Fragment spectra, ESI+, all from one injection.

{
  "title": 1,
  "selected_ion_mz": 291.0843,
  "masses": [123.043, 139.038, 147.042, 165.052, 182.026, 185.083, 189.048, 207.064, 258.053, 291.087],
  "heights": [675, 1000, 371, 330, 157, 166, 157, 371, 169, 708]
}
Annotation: Ion formula C15H15O6+; adduct and structure open. Some main peaks are unassigned, so the spectrum may be mixed. It comes off at 2.3 min.

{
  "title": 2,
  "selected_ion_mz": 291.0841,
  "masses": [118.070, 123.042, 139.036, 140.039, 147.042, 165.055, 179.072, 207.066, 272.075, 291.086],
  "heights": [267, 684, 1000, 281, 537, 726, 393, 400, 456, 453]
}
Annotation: Tentative composition C15H15O6+. Some main peaks are unassigned, so the spectrum may be mixed. It comes off at 2.2 min.

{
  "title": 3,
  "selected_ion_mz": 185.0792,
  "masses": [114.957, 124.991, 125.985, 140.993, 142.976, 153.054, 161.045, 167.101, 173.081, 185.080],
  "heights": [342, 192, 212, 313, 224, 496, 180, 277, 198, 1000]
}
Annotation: Tentative composition C9H13O4+. A better scan would help confirm this. Some main peaks are unassigned, so the spectrum may be mixed. It comes off at 2.2 min.

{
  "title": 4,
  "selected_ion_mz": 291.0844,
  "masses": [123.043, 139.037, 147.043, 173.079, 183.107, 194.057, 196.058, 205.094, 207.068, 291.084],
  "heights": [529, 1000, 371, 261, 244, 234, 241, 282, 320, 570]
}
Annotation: Ion formula C15H15O6+; adduct and structure open. A better scan would help confirm this. Some main peaks are unassigned, so the spectrum may be mixed. It comes off at 2.2 min.

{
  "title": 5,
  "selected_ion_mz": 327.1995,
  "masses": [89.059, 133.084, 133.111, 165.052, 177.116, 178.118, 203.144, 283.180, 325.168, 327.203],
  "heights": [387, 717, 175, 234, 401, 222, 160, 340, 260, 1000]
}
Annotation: [M+H]+ of C14H30O8; best candidate, uncertain: heptaethylene glycol, OCCOCCOCCOCCOCCOCCOCCO. Some main peaks are unassigned, so the spectrum may be mixed. It comes off at 2.3 min.

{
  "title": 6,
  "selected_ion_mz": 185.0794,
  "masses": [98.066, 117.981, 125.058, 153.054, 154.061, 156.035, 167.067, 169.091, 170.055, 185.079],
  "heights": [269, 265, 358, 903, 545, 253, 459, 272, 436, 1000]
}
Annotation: Ion formula C9H13O4+; adduct and structure open. A better scan would help confirm this. Some main peaks are unassigned, so the spectrum may be mixed. It comes off at 2.3 min.

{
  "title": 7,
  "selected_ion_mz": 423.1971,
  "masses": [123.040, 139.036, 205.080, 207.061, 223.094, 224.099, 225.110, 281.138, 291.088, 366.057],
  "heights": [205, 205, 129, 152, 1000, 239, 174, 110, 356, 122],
  "assignment": ["C5H8NaO2+", "C5H8NaO3+", "", "C9H12NaO4+", "", "", "", "", "", ""]
}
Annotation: Tentative composition C20H32NaO8+. This spectrum alone may not be enough to confirm it. It comes off at 2.2 min.

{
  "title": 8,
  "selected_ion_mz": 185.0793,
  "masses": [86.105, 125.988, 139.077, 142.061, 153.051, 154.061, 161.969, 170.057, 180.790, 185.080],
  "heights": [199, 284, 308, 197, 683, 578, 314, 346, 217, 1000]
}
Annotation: Tentative composition C9H13O4+. Some main peaks are unassigned, so the spectrum may be mixed. It comes off at 2.3 min.

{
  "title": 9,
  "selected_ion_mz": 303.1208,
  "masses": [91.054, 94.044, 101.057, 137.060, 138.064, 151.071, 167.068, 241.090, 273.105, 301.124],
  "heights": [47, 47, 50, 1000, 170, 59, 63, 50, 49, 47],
  "assignment": ["C7H7+", "", "", "C8H9O2+ (C9H10O3 lost)", "", "", "", "", "", ""]
}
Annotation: Tentative composition C17H19O5+. It comes off at 2.3 min.

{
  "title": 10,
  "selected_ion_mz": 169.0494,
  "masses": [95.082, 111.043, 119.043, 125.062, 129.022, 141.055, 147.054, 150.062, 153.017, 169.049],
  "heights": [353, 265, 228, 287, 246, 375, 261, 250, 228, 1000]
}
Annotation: Tentative composition C8H9O4+. Some main peaks are unassigned, so the spectrum may be mixed. It comes off at 2.3 min.

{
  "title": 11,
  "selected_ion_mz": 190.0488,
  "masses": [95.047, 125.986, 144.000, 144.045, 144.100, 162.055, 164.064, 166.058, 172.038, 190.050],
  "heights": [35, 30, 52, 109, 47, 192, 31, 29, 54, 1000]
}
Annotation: Tentative composition C10H8NO3+. It comes off at 2.1 min.

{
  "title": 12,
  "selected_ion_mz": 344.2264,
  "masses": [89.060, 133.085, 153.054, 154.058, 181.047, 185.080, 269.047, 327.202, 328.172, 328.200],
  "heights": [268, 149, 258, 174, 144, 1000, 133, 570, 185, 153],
  "assignment": ["C4H9O2+ from *CCOCCO", "C6H13O3+ from *CCOCCOCCO", "C8H9O3+ (C6H25NO5 lost)", "", "", "C9H13O4+ (C5H21NO4 lost)", "", "C14H31O8+ (NH3 lost)", "", ""]
}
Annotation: [M+NH4]+ of C14H30O8, probably heptaethylene glycol, OCCOCCOCCOCCOCCOCCOCCO. A better scan would help confirm this. It comes off at 2.3 min.
Structure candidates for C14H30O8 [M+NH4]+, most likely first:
- 80% heptaethylene glycol, OCCOCCOCCOCCOCCOCCOCCO
- 20% something else

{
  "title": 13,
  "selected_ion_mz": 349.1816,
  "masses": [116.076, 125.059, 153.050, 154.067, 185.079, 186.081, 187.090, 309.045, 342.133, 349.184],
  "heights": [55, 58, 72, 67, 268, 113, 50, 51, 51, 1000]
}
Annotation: Tentative composition C14H30NaO8+. Another ion of the same compound would help confirm this. It comes off at 2.2 min.

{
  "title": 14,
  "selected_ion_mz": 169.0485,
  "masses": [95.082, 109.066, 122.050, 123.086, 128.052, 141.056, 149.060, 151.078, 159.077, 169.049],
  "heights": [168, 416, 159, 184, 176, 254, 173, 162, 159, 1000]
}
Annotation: Tentative composition C8H9O4+. This spectrum alone may not be enough to confirm it. It comes off at 2.3 min.

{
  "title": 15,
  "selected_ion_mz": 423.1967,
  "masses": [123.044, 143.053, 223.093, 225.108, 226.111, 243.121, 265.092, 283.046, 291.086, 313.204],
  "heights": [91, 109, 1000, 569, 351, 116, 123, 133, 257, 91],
  "assignment": ["C7H7O2+", "", "C10H16NaO4+", "C10H18NaO4+ (C10H14O4 lost)", "", "", "", "", "C13H16NaO6+ (C7H16O2 lost)", "C17H29O5+ (C3H3NaO3 lost)"]
}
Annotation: Tentative composition C20H32NaO8+. This spectrum alone may not be enough to confirm it. It comes off at 2.1 min.

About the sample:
Species: Homo sapiens
Mass spectrometer: maXis
Time: 4 months after first collection (Time2)
Extract: ethanol-water (1:1)
Method: maXis Impact, ESI positive
Material: hand skin swab
Data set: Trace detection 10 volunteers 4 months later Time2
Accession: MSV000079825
